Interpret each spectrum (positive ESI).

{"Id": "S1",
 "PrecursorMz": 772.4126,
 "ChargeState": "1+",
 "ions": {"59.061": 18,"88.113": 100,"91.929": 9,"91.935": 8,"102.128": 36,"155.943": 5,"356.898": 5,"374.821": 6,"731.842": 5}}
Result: Small ions: 102.128 C6H16N+, 88.113 C5H14N+, 59.061 C2H7N2+. No formula scored well. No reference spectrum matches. tR 284 s.

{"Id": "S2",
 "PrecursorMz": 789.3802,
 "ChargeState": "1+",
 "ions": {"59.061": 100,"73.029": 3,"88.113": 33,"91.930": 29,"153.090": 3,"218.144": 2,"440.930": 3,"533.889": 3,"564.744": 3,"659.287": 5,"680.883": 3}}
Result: Small ions: 88.113 C5H14N+, 59.061 C2H7N2+. No formula scored well. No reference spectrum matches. tR 250 s.

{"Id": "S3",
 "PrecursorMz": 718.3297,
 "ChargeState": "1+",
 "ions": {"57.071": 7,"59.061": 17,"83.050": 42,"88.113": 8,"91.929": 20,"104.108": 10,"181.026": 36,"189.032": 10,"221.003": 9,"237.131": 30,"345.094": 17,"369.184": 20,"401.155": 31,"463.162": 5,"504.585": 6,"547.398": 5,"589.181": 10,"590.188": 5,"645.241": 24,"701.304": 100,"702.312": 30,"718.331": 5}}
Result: Neutral losses: NH3 to 701.304. Small ions: 104.108 C5H14NO+, 88.113 C5H14N+, 59.061 C2H7N2+, 57.071 C4H9+. Candidate ion formulas, none certain: C37H47F3N3O8+ (92% of fragment height); C40H46F2N3O7+ (92% of fragment height). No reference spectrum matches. tR 234 s.

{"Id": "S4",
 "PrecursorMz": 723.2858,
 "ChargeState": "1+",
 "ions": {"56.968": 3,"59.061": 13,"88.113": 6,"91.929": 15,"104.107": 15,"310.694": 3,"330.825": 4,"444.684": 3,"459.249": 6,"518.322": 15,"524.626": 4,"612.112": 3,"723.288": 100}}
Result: Small ions: 104.107 C5H14NO+, 88.113 C5H14N+, 59.061 C2H7N2+. Possible markers: 104.107 (choline). No formula scored well. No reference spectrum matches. tR 235 s.

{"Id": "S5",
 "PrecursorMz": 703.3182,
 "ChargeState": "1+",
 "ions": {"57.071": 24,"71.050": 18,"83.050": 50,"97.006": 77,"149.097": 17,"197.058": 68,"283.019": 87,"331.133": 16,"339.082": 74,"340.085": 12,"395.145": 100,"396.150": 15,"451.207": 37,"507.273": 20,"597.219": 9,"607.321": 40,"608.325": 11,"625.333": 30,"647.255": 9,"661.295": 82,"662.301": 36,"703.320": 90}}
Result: Small ions: 71.050 C4H7O+, 57.071 C4H9+. No formula scored well. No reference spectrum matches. tR 251 s.

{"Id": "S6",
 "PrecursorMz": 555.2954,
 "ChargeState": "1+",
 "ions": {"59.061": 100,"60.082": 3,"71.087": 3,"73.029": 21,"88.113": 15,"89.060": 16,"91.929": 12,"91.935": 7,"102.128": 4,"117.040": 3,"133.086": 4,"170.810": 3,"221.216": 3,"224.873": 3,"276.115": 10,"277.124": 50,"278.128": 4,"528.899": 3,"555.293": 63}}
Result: Small ions: 89.060 C4H9O2+, 88.113 C5H14N+, 73.029 C3H5O2+, 59.061 C2H7N2+. Possible markers: 89.060 (polyethylene glycol unit). No formula scored well. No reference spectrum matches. tR 320 s.

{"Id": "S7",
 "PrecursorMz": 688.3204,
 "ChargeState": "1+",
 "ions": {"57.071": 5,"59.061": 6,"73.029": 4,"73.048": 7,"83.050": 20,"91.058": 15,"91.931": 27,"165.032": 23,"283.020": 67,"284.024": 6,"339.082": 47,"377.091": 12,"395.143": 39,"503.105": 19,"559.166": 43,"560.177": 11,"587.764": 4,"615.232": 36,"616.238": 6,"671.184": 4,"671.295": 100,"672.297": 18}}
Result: Neutral losses: NH3 to 671.295. Small ions: 59.061 C2H7N2+. No formula scored well. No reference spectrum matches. tR 249 s.

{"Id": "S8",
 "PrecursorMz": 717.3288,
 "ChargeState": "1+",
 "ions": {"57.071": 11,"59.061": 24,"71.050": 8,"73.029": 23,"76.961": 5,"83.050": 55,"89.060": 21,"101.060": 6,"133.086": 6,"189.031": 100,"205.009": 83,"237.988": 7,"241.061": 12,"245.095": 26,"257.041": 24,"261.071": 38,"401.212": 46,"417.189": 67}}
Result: Small ions: 89.060 C4H9O2+, 73.029 C3H5O2+, 59.061 C2H7N2+, 57.071 C4H9+. Possible markers: 89.060 (polyethylene glycol unit). No formula scored well. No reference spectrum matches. tR 297 s.

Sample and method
Species: Homo sapiens
Mass spectrometer: Q-Exactive
Study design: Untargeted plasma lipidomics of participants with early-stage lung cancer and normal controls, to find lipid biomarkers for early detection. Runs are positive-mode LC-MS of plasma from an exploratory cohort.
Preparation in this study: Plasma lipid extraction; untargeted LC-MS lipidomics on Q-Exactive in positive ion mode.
Clinical group: normal control
Material: plasma
Method: positive mode LC-MS, Q-Exactive
Project: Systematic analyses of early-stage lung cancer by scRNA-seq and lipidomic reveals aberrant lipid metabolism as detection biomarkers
